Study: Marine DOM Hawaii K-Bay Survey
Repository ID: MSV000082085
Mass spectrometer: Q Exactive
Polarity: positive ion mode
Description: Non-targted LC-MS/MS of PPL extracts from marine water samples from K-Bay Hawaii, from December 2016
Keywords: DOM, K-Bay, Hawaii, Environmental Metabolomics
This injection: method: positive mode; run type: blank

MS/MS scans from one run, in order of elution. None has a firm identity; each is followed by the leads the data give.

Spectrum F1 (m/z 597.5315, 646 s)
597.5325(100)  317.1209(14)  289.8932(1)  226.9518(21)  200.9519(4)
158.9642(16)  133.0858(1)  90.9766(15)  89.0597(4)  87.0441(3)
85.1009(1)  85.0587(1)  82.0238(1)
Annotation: Reads as inorganic or metal-containing ion.

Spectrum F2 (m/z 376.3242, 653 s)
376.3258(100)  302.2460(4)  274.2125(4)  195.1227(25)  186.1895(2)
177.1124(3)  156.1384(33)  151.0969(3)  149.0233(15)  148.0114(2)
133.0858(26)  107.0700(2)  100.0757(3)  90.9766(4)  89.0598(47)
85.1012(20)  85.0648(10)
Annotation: Small ions: 156.1384 C9H18NO+, 133.0858 C6H13O3+, 100.0757 C5H10NO+, 89.0598 C4H9O2+, 85.1012 C6H13+, 85.0648 C5H9O+. Possible markers: 133.0858 (polyethylene glycol unit), 89.0598 (polyethylene glycol unit).

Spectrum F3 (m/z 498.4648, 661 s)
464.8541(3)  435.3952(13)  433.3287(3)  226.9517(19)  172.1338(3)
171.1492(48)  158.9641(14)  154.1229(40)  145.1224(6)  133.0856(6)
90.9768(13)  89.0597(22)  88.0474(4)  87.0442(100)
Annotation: Small ions: 171.1492 C9H19N2O+, 154.1229 C9H16NO+, 145.1224 C8H17O2+, 89.0597 C4H9O2+, 87.0442 C4H7O2+. Possible markers: 89.0597 (polyethylene glycol unit).

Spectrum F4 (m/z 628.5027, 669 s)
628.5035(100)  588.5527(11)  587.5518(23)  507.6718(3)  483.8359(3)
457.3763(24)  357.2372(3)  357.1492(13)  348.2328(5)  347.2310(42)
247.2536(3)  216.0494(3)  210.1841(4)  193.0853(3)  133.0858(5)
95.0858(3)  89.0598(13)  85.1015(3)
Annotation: Small ions: 133.0858 C6H13O3+, 95.0858 C7H11+, 89.0598 C4H9O2+, 85.1015 C6H13+. Possible markers: 89.0598 (polyethylene glycol unit).

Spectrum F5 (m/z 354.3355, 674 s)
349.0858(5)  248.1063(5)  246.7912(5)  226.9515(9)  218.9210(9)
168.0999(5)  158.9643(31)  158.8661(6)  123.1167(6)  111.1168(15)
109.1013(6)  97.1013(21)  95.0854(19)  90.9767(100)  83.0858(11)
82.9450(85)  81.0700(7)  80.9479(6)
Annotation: Ion formula probably C22H44NO2+. Much of the strong signal is not assigned to this ion.

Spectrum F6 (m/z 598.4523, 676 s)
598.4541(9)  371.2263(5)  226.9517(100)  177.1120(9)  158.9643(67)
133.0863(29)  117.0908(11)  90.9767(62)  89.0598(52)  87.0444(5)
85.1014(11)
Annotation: Likely formula C30H60O10 ([M+NH4]+, ion C30H64NO10+). Much of the strong signal is not assigned to this ion.

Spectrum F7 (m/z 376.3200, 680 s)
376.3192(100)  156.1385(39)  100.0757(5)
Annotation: Small ions: 156.1385 C9H18NO+, 100.0757 C5H10NO+. Formula candidates: C24H42NO2+ (score 0.45, explains 58%).

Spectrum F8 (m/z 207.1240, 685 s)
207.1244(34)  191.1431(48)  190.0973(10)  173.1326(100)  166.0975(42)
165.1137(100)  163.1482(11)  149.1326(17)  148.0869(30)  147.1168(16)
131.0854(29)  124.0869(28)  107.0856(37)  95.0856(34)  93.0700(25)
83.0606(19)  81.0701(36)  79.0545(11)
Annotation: Ion formula probably C10H15N4O+.
Annotated peaks: 79.0545 = C6H7+ | 81.0701 = C6H9+ | 83.0606 = C4H7N2+ | 93.0700 = C7H9+ | 95.0856 = C7H11+ | 107.0856 = C8H11+ | 124.0869 = C6H10N3+ | 148.0869 = C8H10N3+ | 165.1137 = C8H13N4+ | 166.0975 = C8H12N3O+ | 190.0973 = C10H12N3O+ | 207.1244 = C10H15N4O+ precursor

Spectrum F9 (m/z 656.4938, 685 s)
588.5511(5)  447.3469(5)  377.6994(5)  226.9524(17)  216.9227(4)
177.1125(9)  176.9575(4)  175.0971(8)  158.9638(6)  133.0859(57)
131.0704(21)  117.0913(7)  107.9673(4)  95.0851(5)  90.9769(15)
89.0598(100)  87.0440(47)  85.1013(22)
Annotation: Likely formula C33H66O11 ([M+NH4]+, ion C33H70NO11+).
Possible structures for C33H66O11 [M+NH4]+ (probability): 0.24 CCCCCCCCCCCCCOCCOCCOCCOCCOCCOCCOCCOCCOCCC(=O)OC | 0.22 CCCCCCCCCCCCOCCOCCOCCOCCOCCOCCOCCOCCOCCC(=O)OCC | 0.07 CCCCCCCCCCCCCOCCOCCOCCOCCOCCOCCOCCOCCOCCOC(C)=O | 0.04 CCCCCCCCCCOCCOCCOCCOCCOCCOCCOCCOCCOCCC(=O)OC(C)(C)C | 0.43 something else
Annotated peaks: 85.1013 = C6H13+ | 87.0440 = C4H7O2+ | 89.0598 = C4H9O2+ | 95.0851 = C7H11+ | 117.0913 = C6H13O2+ | 131.0704 = C6H11O3+ | 133.0859 = C6H13O3+ | 175.0971 = C8H15O4+ | 177.1125 = C8H17O4+

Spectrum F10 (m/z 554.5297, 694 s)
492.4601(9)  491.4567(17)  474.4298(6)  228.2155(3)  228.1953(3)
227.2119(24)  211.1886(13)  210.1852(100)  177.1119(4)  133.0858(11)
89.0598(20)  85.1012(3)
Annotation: Small ions: 133.0858 C6H13O3+, 89.0598 C4H9O2+. Possible markers: 89.0598 (polyethylene glycol unit).

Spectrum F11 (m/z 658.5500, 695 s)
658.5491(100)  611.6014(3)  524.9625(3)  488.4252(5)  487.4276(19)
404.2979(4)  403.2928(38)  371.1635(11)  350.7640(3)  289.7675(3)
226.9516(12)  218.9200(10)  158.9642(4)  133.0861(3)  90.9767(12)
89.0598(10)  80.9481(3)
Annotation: Small ions: 133.0861 C6H13O3+, 89.0598 C4H9O2+. Possible markers: 89.0598 (polyethylene glycol unit).

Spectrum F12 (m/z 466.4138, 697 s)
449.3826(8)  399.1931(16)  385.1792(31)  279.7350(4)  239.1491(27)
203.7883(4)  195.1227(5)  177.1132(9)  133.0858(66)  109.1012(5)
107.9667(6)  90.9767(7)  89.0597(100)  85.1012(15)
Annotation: Small ions: 133.0858 C6H13O3+, 109.1012 C8H13+, 89.0597 C4H9O2+, 85.1012 C6H13+. Possible markers: 133.0858 (polyethylene glycol unit), 89.0597 (polyethylene glycol unit).

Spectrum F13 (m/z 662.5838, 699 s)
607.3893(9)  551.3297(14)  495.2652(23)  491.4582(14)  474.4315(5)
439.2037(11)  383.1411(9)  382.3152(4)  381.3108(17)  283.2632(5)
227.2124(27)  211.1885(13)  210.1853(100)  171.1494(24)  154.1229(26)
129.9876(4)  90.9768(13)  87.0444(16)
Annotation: Small ions: 171.1494 C9H19N2O+, 154.1229 C9H16NO+, 87.0444 C4H7O2+.

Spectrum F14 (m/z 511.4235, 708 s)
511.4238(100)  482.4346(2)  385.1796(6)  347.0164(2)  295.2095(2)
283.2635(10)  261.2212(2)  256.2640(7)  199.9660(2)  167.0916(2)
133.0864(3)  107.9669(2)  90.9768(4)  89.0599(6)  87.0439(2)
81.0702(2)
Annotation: Small ions: 167.0916 C6H15O5+, 133.0864 C6H13O3+, 89.0599 C4H9O2+, 87.0439 C4H7O2+, 81.0702 C6H9+. Possible markers: 133.0864 (polyethylene glycol unit), 89.0599 (polyethylene glycol unit).

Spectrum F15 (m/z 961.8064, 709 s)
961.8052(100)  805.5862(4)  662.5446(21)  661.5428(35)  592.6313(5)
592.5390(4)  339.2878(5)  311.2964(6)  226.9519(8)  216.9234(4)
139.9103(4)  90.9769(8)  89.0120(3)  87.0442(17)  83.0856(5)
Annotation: Small ions: 87.0442 C4H7O2+, 83.0856 C6H11+.

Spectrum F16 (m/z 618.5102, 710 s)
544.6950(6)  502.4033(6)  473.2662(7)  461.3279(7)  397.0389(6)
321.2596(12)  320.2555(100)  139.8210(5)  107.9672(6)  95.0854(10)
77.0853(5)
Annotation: Small ions: 95.0854 C7H11+. Formula candidates: C38H68NO5+ (score 0.27, explains 51%).

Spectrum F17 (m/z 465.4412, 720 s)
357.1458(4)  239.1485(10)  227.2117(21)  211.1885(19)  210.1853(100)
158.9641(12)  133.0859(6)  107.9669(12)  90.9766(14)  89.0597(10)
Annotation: Small ions: 133.0859 C6H13O3+, 89.0597 C4H9O2+. Formula candidates: C29H57N2O2+ (score 0.22, explains 37%).

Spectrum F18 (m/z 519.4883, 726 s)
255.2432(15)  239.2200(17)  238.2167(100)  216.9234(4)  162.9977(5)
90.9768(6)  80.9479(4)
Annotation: Formula candidates: C33H63N2O2+ (score 0.90, explains 53%). Under C33H63N2O2+: fragments: 255.2432 C15H31N2O+, 238.2167 C15H28NO+.

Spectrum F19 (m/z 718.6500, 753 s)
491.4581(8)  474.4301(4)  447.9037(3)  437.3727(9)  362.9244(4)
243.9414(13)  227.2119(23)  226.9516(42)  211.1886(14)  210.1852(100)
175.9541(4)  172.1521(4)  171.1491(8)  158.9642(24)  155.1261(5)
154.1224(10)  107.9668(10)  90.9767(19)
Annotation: Ion formula probably C49H84NO2+. Much of the strong signal is not assigned to this ion.

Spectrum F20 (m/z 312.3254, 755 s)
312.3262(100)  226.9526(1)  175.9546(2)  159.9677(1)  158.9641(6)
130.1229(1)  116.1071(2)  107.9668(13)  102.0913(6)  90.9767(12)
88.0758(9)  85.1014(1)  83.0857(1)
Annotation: Ion formula probably C20H42NO+. The call may need more than this one scan.

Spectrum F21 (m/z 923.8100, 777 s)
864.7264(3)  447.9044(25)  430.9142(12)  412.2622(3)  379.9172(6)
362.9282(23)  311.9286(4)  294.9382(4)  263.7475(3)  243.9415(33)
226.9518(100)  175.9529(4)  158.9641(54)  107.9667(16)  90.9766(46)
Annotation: Probably not a sample metabolite as such: salt cluster ion, C13H16NO24Na12K2+.

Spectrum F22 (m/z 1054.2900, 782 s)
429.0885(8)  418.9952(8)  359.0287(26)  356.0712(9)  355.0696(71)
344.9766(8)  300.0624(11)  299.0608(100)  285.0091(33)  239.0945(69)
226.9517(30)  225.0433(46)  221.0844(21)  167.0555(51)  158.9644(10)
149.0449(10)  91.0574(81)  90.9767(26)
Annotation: Reads as siloxane background ion.
